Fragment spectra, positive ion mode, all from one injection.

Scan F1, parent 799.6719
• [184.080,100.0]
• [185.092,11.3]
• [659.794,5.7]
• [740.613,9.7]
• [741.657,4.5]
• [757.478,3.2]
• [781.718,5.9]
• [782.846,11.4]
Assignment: Tentative composition C46H92N2O6P+. tR 1371 s.

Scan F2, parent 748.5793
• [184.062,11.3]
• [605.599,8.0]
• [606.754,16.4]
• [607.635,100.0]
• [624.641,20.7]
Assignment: Tentative composition C41H81NO8P+. The selected precursor is its M+2 isotope peak. tR 1348 s.

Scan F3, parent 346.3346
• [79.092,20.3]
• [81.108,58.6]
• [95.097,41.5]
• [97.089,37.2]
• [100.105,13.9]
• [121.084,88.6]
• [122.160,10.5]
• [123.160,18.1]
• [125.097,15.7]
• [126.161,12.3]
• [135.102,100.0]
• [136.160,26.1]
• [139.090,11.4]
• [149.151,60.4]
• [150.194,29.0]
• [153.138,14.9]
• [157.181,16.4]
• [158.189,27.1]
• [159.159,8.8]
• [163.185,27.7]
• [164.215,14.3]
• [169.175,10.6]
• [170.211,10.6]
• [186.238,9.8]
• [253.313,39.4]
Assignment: Low-mass fragments fit 135.102 C6H15O3+, 125.097 C8H13O+. tR 1372 s.

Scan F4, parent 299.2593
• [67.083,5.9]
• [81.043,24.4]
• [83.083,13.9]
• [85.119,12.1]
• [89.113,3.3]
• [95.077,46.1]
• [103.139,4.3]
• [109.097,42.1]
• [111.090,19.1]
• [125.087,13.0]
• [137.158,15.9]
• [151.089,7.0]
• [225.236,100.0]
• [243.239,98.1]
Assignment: The ion is C18H35O3+. This scan alone may not settle the call. Much of the strong signal is not assigned to this ion. tR 1373 s.

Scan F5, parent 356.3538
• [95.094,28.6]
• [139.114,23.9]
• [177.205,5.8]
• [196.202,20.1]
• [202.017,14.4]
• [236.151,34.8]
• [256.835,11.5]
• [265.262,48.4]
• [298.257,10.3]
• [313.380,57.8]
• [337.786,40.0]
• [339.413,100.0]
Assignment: The ion is C22H46NO2+. Much of the strong signal is not assigned to this ion. tR 1375 s.

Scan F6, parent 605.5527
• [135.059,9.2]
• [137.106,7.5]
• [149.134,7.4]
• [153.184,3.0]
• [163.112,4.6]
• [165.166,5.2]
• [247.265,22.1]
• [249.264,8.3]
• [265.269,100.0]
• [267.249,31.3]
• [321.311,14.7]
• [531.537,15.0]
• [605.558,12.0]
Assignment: Tentative composition C39H73O4+. Much of the strong signal is not assigned to this ion. tR 1349 s.

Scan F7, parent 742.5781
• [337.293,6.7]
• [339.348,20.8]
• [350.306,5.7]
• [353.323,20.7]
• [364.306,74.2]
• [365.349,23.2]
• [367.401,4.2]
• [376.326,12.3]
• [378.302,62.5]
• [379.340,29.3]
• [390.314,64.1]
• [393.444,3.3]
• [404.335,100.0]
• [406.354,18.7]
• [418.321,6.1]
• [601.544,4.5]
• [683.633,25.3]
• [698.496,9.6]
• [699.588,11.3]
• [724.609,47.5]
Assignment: Tentative composition C42H81NO7P+. tR 1363 s.

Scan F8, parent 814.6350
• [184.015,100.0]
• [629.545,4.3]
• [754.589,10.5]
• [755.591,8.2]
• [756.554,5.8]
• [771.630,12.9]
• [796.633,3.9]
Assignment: Tentative composition C46H89NO8P+. This scan alone may not settle the call. tR 1368 s.

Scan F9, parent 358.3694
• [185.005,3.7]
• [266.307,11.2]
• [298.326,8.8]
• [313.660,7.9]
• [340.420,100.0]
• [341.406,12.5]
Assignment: The ion is C22H48NO2+. This scan alone may not settle the call. tR 1365 s.

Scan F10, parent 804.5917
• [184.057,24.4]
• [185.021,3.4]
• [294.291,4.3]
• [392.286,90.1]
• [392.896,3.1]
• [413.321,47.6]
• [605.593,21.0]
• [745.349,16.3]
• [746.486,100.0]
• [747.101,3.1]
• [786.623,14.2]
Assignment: Tentative composition C47H83NO7P+. This scan alone may not settle the call. tR 1351 s.
Annotated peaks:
- 605.593 C43H75N+•

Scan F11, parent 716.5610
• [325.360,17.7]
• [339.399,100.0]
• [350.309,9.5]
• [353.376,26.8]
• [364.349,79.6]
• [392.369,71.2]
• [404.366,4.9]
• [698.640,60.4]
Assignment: Tentative composition C40H79NO7P+. This scan alone may not settle the call. tR 1355 s.

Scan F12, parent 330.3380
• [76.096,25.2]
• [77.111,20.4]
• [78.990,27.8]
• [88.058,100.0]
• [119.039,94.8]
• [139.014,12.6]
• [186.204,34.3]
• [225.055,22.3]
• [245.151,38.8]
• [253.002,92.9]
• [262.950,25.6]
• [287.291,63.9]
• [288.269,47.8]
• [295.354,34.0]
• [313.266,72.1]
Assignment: The ion is C20H44NO2+. Much of the strong signal is not assigned to this ion. tR 1363 s.

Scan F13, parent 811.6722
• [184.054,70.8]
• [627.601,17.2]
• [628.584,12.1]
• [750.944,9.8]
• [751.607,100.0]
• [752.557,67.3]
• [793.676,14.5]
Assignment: Tentative composition C47H92N2O6P+. This scan alone may not settle the call. tR 1348 s.

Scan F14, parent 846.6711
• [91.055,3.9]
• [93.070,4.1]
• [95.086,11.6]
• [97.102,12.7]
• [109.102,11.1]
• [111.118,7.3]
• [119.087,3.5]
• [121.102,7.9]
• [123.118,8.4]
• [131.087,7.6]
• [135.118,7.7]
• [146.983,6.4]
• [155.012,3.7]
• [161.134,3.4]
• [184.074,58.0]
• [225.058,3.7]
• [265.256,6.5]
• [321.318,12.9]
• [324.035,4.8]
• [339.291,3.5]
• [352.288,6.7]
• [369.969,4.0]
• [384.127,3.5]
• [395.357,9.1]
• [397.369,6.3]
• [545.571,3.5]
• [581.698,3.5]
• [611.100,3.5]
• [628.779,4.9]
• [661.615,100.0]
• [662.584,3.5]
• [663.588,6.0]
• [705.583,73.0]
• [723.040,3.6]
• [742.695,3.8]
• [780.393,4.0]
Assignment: Low-mass fragments fit 131.087 C10H11+, 121.102 C9H13+, 97.102 C7H13+, 95.086 C7H11+. tR 1342 s.

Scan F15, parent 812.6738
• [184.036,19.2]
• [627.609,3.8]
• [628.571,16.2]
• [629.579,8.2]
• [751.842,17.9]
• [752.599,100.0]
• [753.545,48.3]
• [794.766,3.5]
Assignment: Tentatively the lipid SM 42:3;O2 (C47H91N2O6P, [M+H]+). The selected precursor is its M+1 isotope peak. tR 1342 s.

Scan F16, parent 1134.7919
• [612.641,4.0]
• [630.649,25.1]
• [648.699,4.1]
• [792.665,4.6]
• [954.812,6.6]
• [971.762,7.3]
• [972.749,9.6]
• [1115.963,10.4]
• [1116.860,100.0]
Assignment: Tentative composition C60H112NO18+. This scan alone may not settle the call. Much of the strong signal is not assigned to this ion. tR 1373 s.

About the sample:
Sample origin: Homo sapiens
Instrument: LTQ Orbitrap Velos
Preparation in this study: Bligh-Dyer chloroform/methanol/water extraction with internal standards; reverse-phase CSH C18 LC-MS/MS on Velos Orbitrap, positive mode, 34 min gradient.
Material: cells
Strain: HEK293T
Treatment: viral protein orf9c plasmid
Time: 48 h
Data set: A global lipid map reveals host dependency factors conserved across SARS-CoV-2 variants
